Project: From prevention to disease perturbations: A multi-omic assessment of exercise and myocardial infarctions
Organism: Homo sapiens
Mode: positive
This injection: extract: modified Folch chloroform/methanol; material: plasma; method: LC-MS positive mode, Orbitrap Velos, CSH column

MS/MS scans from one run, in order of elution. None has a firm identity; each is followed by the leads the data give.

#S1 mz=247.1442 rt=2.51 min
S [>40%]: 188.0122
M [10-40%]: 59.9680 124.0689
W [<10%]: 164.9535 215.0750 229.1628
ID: Best ion formula, uncertain: C14H19N2O2+. This scan alone may not settle the call. Some main peaks are unassigned, so the spectrum may be mixed.

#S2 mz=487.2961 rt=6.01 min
S [>40%]: 375.1716 [C21H28O4P+]
M [10-40%]: 319.1091 [C17H20O4P+] 431.2341 [C25H36O4P+ (C4H8 lost)]
ID: [M+H]+ of C29H43O4P; best candidate, uncertain: CC(C)(C)c1cc2c(c(C(C)(C)C)c1)OP(=O)(O)Oc1c(cc(C(C)(C)C)cc1C(C)(C)C)C2. Class: Organic phosphoric acids and derivatives.
Possible structures for C29H43O4P [M+H]+ (probability): CC(C)(C)c1cc2c(c(C(C)(C)C)c1)OP(=O)(O)Oc1c(cc(C(C)(C)C)cc1C(C)(C)C)C2 (0.54); CC(C)(C)c1ccc2c(C(C)(C)C)c1Cc1c(C(C)(C)C)ccc(c1C(C)(C)C)OP(=O)(O)O2 (0.04); COP1(=O)Oc2c(cc(C(C)(C)C)cc2C(C)(C)C)-c2cc(C(C)(C)C)cc(C(C)(C)C)c2O1 (0.04); CC(C)(C)c1cc2c(c(C(C)(C)C)c1)Cc1c(cc(C(C)(C)C)cc1C(C)(C)C)OP(=O)(O)O2 (0.04); other (0.34)

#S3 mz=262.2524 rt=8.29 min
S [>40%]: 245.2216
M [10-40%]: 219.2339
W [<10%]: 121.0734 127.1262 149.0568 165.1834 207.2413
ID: Best ion formula, uncertain: C18H32N+. Some main peaks are unassigned, so the spectrum may be mixed.
